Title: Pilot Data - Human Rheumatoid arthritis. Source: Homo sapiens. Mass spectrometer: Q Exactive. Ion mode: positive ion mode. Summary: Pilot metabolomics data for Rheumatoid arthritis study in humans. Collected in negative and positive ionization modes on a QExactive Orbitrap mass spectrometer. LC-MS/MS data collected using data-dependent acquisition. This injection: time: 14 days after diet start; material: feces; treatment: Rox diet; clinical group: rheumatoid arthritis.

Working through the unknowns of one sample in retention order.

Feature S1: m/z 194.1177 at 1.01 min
194.118	999 C11H16NO2+ (precursor);
188.924	82;
170.914	25;
135.044	565 C8H7O2+ loss of C3H9N;
105.070	34 C8H9+ loss of C3H7NO2;
58.066	163 C3H8N+ loss of C8H8O2
Annotation: [M]+ of C11H16NO2; best candidate, uncertain: (4-carboxyphenyl)methyl-trimethylazanium, C[N+](C)(C)Cc1ccc(C(=O)O)cc1.
Possible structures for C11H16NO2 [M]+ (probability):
- 57% (4-carboxyphenyl)methyl-trimethylazanium, C[N+](C)(C)Cc1ccc(C(=O)O)cc1
- 6% (3-carboxyphenyl)methyl-trimethylazanium, C[N+](C)(C)Cc1cccc(C(=O)O)c1
- 37% none of these

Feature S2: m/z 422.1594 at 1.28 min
422.159	999 C19H25ClN5O4+ (precursor);
210.087	790 C9H12N3O3+;
192.077	35 C9H10N3O2+;
182.056	318 C7H8N3O3+
Annotation: [M+H]+ of C19H24ClN5O4; best candidate, uncertain: O=c1n(CCCN2CCN(c3ccc(O)c(Cl)c3)CC2)nc2n1C=CC(O)C2O.
Possible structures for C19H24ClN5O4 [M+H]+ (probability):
- 50% O=c1n(CCCN2CCN(c3ccc(O)c(Cl)c3)CC2)nc2n1C=CC(O)C2O
- 50% none of these

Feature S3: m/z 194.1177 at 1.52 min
194.118	999 C11H16NO2+ (precursor);
188.924	50;
135.044	479 C8H7O2+ loss of C3H9N;
107.049	20 C7H7O+ loss of C4H9NO;
58.066	121 C3H8N+ loss of C8H8O2
Annotation: [M]+ of C11H16NO2; best candidate, uncertain: (4-carboxyphenyl)methyl-trimethylazanium, C[N+](C)(C)Cc1ccc(C(=O)O)cc1.
Possible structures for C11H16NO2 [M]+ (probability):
- 58% (4-carboxyphenyl)methyl-trimethylazanium, C[N+](C)(C)Cc1ccc(C(=O)O)cc1
- 6% (3-carboxyphenyl)methyl-trimethylazanium, C[N+](C)(C)Cc1cccc(C(=O)O)c1
- 36% none of these

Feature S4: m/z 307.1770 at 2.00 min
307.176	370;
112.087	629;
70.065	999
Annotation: Low-mass fragments fit 112.087 C5H10N3+, 70.065 C4H8N+. Candidate ion formulas, none certain: C15H23N4O3+ (score 0.16, explains 79%).

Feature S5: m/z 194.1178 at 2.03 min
194.118	999 C11H16NO2+ (precursor);
188.925	43;
135.044	453 C8H7O2+ loss of C3H9N;
58.066	135 C3H8N+ loss of C8H8O2
Annotation: [M]+ of C11H16NO2; best candidate, uncertain: (4-carboxyphenyl)methyl-trimethylazanium, C[N+](C)(C)Cc1ccc(C(=O)O)cc1.
Possible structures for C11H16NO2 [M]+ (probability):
- 58% (4-carboxyphenyl)methyl-trimethylazanium, C[N+](C)(C)Cc1ccc(C(=O)O)cc1
- 6% (3-carboxyphenyl)methyl-trimethylazanium, C[N+](C)(C)Cc1cccc(C(=O)O)c1
- 36% none of these

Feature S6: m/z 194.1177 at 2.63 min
194.118	999 C11H16NO2+ (precursor);
166.122	17 C10H16NO+ loss of CO;
138.128	20 C9H16N+ loss of C2O2;
135.044	431 C8H7O2+ loss of C3H9N;
58.066	150 C3H8N+ loss of C8H8O2
Annotation: [M]+ of C11H16NO2; best candidate, uncertain: (4-carboxyphenyl)methyl-trimethylazanium, C[N+](C)(C)Cc1ccc(C(=O)O)cc1.
Possible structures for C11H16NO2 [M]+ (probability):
- 57% (4-carboxyphenyl)methyl-trimethylazanium, C[N+](C)(C)Cc1ccc(C(=O)O)cc1
- 6% (3-carboxyphenyl)methyl-trimethylazanium, C[N+](C)(C)Cc1cccc(C(=O)O)c1
- 37% none of these

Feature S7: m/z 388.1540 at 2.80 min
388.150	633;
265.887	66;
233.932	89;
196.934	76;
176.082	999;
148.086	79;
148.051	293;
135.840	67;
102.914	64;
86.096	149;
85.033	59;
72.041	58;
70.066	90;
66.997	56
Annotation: Low-mass fragments fit 86.096 C5H12N+, 70.066 C4H8N+.

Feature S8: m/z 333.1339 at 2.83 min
269.115	58;
192.970	51;
189.091	95 C12H13O2+ loss of C6H8O4;
173.096	999 C12H13O+ loss of C6H8O5;
171.080	117 C12H11O+ loss of C6H10O5;
159.080	242 C11H11O+ loss of C7H10O5;
145.065	90 C10H9O+ loss of C8H12O5;
139.039	104 C7H7O3+ loss of C11H14O3;
107.049	75 C7H7O+;
76.088	59;
74.981	51
Annotation: Best ion formula, uncertain: C18H21O6+.

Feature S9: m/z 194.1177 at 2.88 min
194.118	999 C11H16NO2+ (precursor);
138.128	19 C9H16N+ loss of C2O2;
135.044	470 C8H7O2+ loss of C3H9N;
58.066	145 C3H8N+ loss of C8H8O2
Annotation: [M]+ of C11H16NO2; best candidate, uncertain: (4-carboxyphenyl)methyl-trimethylazanium, C[N+](C)(C)Cc1ccc(C(=O)O)cc1.
Possible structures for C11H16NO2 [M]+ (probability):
- 58% (4-carboxyphenyl)methyl-trimethylazanium, C[N+](C)(C)Cc1ccc(C(=O)O)cc1
- 6% (3-carboxyphenyl)methyl-trimethylazanium, C[N+](C)(C)Cc1cccc(C(=O)O)c1
- 36% none of these

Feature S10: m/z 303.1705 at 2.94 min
303.171	52 C17H23N2O3+ (precursor);
285.124	236;
257.129	83 C15H17N2O2+ loss of C2H6O;
243.114	50 C14H15N2O2+ loss of C3H8O;
180.102	999 C10H14NO2+ loss of C7H9NO;
124.076	253 C7H10NO+ loss of C10H13NO2
Annotation: Best ion formula, uncertain: C17H23N2O3+.

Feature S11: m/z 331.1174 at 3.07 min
313.107	157 C18H17O5+ loss of H2O;
295.096	70 C18H15O4+ loss of 2 H2O;
191.071	47 C11H11O3+ loss of C7H8O3;
175.076	43 C11H11O2+ loss of C7H8O4;
159.021	40;
149.060	496 C9H9O2+ loss of C9H10O4;
123.044	999 C7H7O2+;
121.064	46 C8H9O+
Annotation: [M+H]+ of C18H18O6; best candidate, uncertain: 3,4-bis[(3,4-dihydroxyphenyl)methyl]oxolan-2-one, O=C1OCC(Cc2ccc(O)c(O)c2)C1Cc1ccc(O)c(O)c1. Class: Furanoid lignans.
Possible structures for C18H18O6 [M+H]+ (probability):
- 52% 3,4-bis[(3,4-dihydroxyphenyl)methyl]oxolan-2-one, O=C1OCC(Cc2ccc(O)c(O)c2)C1Cc1ccc(O)c(O)c1
- 6% 4,4-bis[(3,4-dihydroxyphenyl)methyl]oxolan-2-one, O=C1CC(Cc2ccc(O)c(O)c2)(Cc2ccc(O)c(O)c2)CO1
- 42% none of these

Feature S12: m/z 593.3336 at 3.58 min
593.334	189 C33H45N4O6+ (precursor);
469.257	53;
468.250	134 C26H34N3O5+ loss of C7H11NO;
344.173	999 C19H24N2O4+•;
343.166	413 C19H23N2O4+;
300.183	76;
299.175	62 C18H23N2O2+;
285.160	65 C17H21N2O2+
Annotation: Likely formula C33H44N4O6 ([M+H]+, ion C33H45N4O6+). Class: Tetrapyrroles and derivatives.
Possible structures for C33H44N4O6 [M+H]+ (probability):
- 16% CCC1=C(C)C(Cc2[nH]c(C=C3N=C(CC4NC(=O)C(C)C4CC)C(C)=C3CCC(=O)O)c(CCC(=O)O)c2C)NC1=O (in silico)
- 84% none of these

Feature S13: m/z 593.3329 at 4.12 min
593.328	96 C33H45N4O6+ (precursor);
539.978	80;
459.219	70;
453.305	71;
411.211	64;
381.242	84 C25H33O3+;
344.173	742 C19H24N2O4+•;
343.165	320 C19H23N2O4+;
327.769	65;
303.170	628 C17H23N2O3+;
301.154	501 C17H21N2O3+;
180.102	999 C10H14NO2+;
162.185	61;
124.076	126 C7H10NO+
Annotation: [M+H]+ of C33H44N4O6; best candidate, uncertain: Urobilinogen, CCC1=C(C)C(Cc2[nH]c(Cc3[nH]c(CC4NC(=O)C(C)=C4CC)c(C)c3CCC(=O)O)c(CCC(=O)O)c2C)NC1=O. Class: Tetrapyrroles and derivatives.
Possible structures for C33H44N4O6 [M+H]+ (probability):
- 56% Urobilinogen, CCC1=C(C)C(Cc2[nH]c(Cc3[nH]c(CC4NC(=O)C(C)=C4CC)c(C)c3CCC(=O)O)c(CCC(=O)O)c2C)NC1=O
- 5% CCC=C(C)C(Cc1[nH]c(C=C2N=C(CC3NC(=O)C(C)=C3CC)C(C)=C2CCC(=O)O)c(CCC(=O)O)c1C)NC=O
- 39% none of these

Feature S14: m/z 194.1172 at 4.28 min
194.118	999 C11H16NO2+ (precursor);
135.044	505 C8H7O2+ loss of C3H9N;
58.066	164 C3H8N+ loss of C8H8O2
Annotation: [M]+ of C11H16NO2; best candidate, uncertain: (4-carboxyphenyl)methyl-trimethylazanium, C[N+](C)(C)Cc1ccc(C(=O)O)cc1.
Possible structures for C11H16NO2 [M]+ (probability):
- 58% (4-carboxyphenyl)methyl-trimethylazanium, C[N+](C)(C)Cc1ccc(C(=O)O)cc1
- 6% (3-carboxyphenyl)methyl-trimethylazanium, C[N+](C)(C)Cc1cccc(C(=O)O)c1
- 36% none of these

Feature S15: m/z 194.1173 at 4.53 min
194.118	999 C11H16NO2+ (precursor);
135.044	521 C8H7O2+ loss of C3H9N;
107.049	28 C7H7O+ loss of C4H9NO;
58.066	155 C3H8N+ loss of C8H8O2
Annotation: [M]+ of C11H16NO2; best candidate, uncertain: (4-carboxyphenyl)methyl-trimethylazanium, C[N+](C)(C)Cc1ccc(C(=O)O)cc1.
Possible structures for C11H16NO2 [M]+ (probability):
- 58% (4-carboxyphenyl)methyl-trimethylazanium, C[N+](C)(C)Cc1ccc(C(=O)O)cc1
- 6% (3-carboxyphenyl)methyl-trimethylazanium, C[N+](C)(C)Cc1cccc(C(=O)O)c1
- 36% none of these

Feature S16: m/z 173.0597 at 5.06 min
173.060	999 C11H9O2+ (precursor);
161.060	91;
150.014	510;
149.941	139;
143.049	544 C10H7O+ loss of CH2O;
132.004	58;
131.930	46;
131.086	31;
122.019	260;
117.070	62 C9H9+ loss of C2O2;
115.054	518 C9H7+ loss of C2H2O2;
100.024	27;
99.003	42;
90.903	45
Annotation: Best ion formula, uncertain: C11H9O2+. The call may need more than this one scan.

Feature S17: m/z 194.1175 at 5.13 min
194.118	999 C11H16NO2+ (precursor);
135.044	465 C8H7O2+ loss of C3H9N;
124.087	23;
111.968	22;
58.066	190 C3H8N+ loss of C8H8O2
Annotation: [M]+ of C11H16NO2; best candidate, uncertain: (4-carboxyphenyl)methyl-trimethylazanium, C[N+](C)(C)Cc1ccc(C(=O)O)cc1.
Possible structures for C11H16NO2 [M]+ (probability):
- 58% (4-carboxyphenyl)methyl-trimethylazanium, C[N+](C)(C)Cc1ccc(C(=O)O)cc1
- 6% (3-carboxyphenyl)methyl-trimethylazanium, C[N+](C)(C)Cc1cccc(C(=O)O)c1
- 36% none of these

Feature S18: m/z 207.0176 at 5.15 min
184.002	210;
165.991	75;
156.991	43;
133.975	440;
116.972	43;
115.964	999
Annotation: Reads as inorganic or metal-containing ion. This scan alone may not settle the call.

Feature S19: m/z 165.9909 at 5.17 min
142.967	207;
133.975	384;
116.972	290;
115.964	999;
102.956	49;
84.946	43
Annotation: Reads as inorganic or metal-containing ion.

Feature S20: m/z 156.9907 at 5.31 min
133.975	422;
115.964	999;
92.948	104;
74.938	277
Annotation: Reads as inorganic or metal-containing ion.

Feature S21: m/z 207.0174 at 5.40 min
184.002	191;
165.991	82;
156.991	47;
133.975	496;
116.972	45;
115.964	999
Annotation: Reads as inorganic or metal-containing ion. This scan alone may not settle the call.

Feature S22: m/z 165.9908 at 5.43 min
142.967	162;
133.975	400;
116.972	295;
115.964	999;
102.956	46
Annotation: Reads as inorganic or metal-containing ion.

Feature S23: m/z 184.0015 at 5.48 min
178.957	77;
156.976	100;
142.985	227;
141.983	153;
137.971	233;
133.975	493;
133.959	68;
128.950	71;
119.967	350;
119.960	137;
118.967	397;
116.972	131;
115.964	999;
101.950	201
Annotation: Reads as inorganic or metal-containing ion.

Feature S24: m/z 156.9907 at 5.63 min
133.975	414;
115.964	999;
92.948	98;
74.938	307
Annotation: Reads as inorganic or metal-containing ion.

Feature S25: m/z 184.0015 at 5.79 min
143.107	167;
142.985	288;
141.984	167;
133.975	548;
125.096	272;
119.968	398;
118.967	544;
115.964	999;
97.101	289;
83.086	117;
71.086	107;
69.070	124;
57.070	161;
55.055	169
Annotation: Reads as inorganic or metal-containing ion.

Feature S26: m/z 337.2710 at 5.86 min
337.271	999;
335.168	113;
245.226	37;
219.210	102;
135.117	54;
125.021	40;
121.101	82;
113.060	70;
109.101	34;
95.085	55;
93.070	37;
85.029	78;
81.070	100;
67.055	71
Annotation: Low-mass fragments fit 135.117 C10H15+, 121.101 C9H13+, 113.060 C6H9O2+, 109.101 C8H13+, 95.085 C7H11+, 93.070 C7H9+, 85.029 C4H5O2+, 81.070 C6H9+, 67.055 C5H7+.

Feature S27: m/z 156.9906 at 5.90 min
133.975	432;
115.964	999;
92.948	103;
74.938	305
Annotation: Reads as inorganic or metal-containing ion.

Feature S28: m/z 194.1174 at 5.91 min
194.118	999 C11H16NO2+ (precursor);
171.033	25;
135.044	510 C8H7O2+ loss of C3H9N;
129.979	26;
124.087	55;
111.968	37;
58.066	131 C3H8N+ loss of C8H8O2
Annotation: Best ion formula, uncertain: C11H16NO2+. The call may need more than this one scan.
Possible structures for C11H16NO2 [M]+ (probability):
- 41% (4-carboxyphenyl)methyl-trimethylazanium, C[N+](C)(C)Cc1ccc(C(=O)O)cc1
- 4% (3-carboxyphenyl)methyl-trimethylazanium, C[N+](C)(C)Cc1cccc(C(=O)O)c1
- 55% none of these

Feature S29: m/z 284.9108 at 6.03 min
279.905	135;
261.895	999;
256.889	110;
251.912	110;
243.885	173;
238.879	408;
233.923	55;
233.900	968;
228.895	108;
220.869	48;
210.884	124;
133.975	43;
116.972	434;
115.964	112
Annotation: Reads as inorganic or metal-containing ion.
